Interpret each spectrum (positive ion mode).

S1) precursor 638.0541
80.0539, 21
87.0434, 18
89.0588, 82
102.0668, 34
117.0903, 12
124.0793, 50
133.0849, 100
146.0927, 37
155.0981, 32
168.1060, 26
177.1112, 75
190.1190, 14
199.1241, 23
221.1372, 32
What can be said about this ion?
Low-mass fragments fit 89.0588 C4H9O2+, 87.0434 C4H7O2+. Formula: undetermined. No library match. RT = 4.7 min

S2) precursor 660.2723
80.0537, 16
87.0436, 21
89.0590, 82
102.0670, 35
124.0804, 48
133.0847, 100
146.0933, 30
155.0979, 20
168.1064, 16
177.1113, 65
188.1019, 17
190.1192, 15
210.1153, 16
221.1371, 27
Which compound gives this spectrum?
Low-mass fragments fit 89.0590 C4H9O2+, 87.0436 C4H7O2+. Formula: undetermined. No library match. RT = 4.7 min

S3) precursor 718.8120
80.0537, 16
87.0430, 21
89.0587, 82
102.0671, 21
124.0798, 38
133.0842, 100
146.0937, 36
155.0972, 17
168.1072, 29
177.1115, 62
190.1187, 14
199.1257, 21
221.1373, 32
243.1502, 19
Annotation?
Low-mass fragments fit 89.0587 C4H9O2+, 87.0430 C4H7O2+. Formula: undetermined. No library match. RT = 4.8 min

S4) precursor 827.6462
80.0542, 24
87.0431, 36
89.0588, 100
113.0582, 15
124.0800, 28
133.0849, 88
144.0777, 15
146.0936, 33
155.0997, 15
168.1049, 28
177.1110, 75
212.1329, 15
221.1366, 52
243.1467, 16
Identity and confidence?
Tentative composition C44H91O13+. Class: Organooxygen compounds. (p = 0.58). RT = 4.8 min.
Annotated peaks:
  87.0431 C4H7O2+

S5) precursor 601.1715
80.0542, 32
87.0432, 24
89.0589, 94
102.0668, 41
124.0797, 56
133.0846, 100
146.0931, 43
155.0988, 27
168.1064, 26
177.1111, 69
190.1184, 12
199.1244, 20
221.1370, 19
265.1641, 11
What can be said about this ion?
Low-mass fragments fit 89.0589 C4H9O2+, 87.0432 C4H7O2+. Formula: undetermined. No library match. RT = 4.8 min

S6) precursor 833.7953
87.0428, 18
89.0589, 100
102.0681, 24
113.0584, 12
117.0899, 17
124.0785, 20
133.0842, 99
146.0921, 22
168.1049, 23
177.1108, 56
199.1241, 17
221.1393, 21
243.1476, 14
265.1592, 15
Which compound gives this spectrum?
Low-mass fragments fit 89.0589 C4H9O2+. Formula: undetermined. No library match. RT = 4.8 min

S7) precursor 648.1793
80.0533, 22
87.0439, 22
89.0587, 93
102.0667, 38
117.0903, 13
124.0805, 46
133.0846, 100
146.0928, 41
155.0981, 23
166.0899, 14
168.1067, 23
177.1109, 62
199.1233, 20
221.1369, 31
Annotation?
Low-mass fragments fit 89.0587 C4H9O2+, 87.0439 C4H7O2+. Formula: undetermined. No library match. RT = 4.8 min

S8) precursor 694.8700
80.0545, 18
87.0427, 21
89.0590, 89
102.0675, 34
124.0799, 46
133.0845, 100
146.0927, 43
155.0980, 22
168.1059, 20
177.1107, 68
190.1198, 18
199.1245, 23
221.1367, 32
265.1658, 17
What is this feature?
Low-mass fragments fit 89.0590 C4H9O2+. Formula: undetermined. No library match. RT = 4.8 min

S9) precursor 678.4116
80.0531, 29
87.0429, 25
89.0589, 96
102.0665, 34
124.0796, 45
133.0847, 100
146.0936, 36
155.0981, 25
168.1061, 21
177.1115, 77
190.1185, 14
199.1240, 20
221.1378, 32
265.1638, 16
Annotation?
Low-mass fragments fit 89.0589 C4H9O2+, 87.0429 C4H7O2+. Formula: undetermined. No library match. RT = 4.8 min

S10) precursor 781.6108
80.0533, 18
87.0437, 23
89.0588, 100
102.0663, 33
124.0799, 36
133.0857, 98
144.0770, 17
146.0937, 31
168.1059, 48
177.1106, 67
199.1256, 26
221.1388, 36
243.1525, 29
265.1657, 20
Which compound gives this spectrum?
Low-mass fragments fit 89.0588 C4H9O2+, 87.0437 C4H7O2+. Formula: undetermined. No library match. RT = 4.8 min

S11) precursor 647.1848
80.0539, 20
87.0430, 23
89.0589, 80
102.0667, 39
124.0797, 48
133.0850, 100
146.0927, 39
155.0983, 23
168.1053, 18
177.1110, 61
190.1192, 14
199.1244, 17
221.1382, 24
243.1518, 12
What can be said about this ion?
Low-mass fragments fit 89.0589 C4H9O2+, 87.0430 C4H7O2+. Formula: undetermined. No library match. RT = 4.8 min

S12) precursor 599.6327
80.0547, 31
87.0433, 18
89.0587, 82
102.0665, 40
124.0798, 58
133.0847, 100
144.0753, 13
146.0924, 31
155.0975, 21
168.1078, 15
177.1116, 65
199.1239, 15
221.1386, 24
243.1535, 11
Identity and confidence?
Low-mass fragments fit 89.0587 C4H9O2+, 87.0433 C4H7O2+. Formula: undetermined. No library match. RT = 4.8 min

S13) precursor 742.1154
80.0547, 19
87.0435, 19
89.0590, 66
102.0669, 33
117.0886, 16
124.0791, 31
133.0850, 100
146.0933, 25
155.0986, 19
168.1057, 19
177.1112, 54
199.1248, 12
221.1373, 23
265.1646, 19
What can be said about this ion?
Low-mass fragments fit 89.0590 C4H9O2+, 87.0435 C4H7O2+. Formula: undetermined. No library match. RT = 4.8 min

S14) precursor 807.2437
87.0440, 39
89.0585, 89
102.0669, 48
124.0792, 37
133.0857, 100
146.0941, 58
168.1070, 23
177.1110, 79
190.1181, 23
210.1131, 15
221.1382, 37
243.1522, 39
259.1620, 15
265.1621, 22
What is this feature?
Low-mass fragments fit 89.0585 C4H9O2+, 87.0440 C4H7O2+. Formula: undetermined. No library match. RT = 4.8 min

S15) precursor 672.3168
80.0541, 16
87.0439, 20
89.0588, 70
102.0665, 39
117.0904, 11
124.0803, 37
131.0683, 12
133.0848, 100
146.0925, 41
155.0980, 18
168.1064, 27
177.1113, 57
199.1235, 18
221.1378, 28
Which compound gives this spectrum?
Low-mass fragments fit 89.0588 C4H9O2+, 87.0439 C4H7O2+. Formula: undetermined. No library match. RT = 4.8 min

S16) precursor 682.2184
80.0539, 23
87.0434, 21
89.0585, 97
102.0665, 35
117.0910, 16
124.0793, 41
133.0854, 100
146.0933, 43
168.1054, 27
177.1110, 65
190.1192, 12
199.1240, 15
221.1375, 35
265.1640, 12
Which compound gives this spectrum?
Low-mass fragments fit 89.0585 C4H9O2+, 87.0434 C4H7O2+. Formula: undetermined. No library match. RT = 4.8 min

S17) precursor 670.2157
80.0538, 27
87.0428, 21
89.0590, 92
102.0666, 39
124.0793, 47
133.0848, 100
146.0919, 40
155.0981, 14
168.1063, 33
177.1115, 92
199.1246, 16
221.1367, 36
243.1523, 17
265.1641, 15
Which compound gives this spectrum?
Low-mass fragments fit 89.0590 C4H9O2+, 87.0428 C4H7O2+. Formula: undetermined. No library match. RT = 4.8 min

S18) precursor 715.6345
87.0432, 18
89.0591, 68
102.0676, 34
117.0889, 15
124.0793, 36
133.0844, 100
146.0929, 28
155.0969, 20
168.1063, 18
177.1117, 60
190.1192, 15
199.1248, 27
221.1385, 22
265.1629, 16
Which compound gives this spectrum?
Low-mass fragments fit 89.0591 C4H9O2+, 87.0432 C4H7O2+. Formula: undetermined. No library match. RT = 4.8 min

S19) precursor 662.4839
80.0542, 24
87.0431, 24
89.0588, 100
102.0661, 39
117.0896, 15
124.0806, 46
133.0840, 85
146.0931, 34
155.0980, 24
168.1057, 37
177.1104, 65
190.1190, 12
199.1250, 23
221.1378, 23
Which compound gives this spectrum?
Low-mass fragments fit 89.0588 C4H9O2+, 87.0431 C4H7O2+. Formula: undetermined. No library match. RT = 4.8 min

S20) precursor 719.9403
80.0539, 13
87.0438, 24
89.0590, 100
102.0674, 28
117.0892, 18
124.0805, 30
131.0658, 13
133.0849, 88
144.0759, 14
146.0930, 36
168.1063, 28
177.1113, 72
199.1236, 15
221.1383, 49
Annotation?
Low-mass fragments fit 144.0759 C5H10N3O2+, 89.0590 C4H9O2+, 87.0438 C4H7O2+. Formula: undetermined. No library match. RT = 4.8 min

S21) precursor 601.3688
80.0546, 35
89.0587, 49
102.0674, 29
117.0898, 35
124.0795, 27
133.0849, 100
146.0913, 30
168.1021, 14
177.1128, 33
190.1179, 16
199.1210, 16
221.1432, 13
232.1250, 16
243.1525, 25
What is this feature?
Low-mass fragments fit 146.0913 C5H12N3O2+, 89.0587 C4H9O2+. Formula: undetermined. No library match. RT = 5.0 min

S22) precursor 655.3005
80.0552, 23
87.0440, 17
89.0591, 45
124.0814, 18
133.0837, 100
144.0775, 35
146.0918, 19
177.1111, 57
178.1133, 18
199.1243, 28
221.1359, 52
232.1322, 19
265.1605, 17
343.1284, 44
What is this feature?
Low-mass fragments fit 146.0918 C5H12N3O2+, 89.0591 C4H9O2+, 87.0440 C4H7O2+. Formula: undetermined. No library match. RT = 5.1 min

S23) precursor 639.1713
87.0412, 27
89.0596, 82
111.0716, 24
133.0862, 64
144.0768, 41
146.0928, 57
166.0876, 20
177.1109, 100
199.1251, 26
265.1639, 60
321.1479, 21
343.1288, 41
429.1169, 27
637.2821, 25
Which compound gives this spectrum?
Composition C32H31O14+; not identified further. A better scan would help confirm this. RT = 5.2 min

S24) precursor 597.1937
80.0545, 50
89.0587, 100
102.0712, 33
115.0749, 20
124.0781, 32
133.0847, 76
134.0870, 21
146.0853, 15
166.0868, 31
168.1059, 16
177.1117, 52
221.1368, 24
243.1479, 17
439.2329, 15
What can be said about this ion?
Low-mass fragments fit 166.0868 C9H12NO2+, 89.0587 C4H9O2+. Formula: undetermined. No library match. RT = 5.2 min

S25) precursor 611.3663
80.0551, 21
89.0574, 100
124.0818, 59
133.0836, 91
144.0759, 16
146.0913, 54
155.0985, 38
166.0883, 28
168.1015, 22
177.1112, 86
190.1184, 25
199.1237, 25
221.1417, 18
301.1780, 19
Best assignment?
Low-mass fragments fit 146.0913 C5H12N3O2+, 144.0759 C5H10N3O2+. Formula: undetermined. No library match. RT = 5.3 min

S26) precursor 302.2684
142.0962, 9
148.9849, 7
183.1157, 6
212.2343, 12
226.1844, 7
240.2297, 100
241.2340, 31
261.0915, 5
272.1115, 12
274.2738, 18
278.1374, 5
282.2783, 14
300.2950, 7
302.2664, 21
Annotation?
Composition C17H36NO3+; not identified further. A better scan would help confirm this. Some main peaks are unassigned, so the spectrum may be mixed. RT = 6.0 min

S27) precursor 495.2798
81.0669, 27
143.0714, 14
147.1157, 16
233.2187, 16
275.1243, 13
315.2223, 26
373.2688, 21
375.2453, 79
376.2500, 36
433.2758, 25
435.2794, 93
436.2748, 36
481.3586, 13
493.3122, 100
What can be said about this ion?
Low-mass fragments fit 147.1157 C11H15+. Formula: undetermined. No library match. RT = 6.7 min

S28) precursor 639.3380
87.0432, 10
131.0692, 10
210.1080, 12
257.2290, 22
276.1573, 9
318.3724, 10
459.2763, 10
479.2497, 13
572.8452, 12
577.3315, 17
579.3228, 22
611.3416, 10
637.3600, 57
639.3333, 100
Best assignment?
Tentative composition C31H52NaO12+. A better scan would help confirm this. RT = 6.8 min

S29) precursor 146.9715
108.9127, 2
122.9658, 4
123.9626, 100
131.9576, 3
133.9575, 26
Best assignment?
Likely inorganic or metal-containing ion. (p = 0.80). RT = 10.5 min

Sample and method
Source: Homo sapiens
Acquired on: maXis
Study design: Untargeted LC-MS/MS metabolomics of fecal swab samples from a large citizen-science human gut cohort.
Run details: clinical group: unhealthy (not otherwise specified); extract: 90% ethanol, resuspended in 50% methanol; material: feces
Dataset: AmericanGut3K dataset
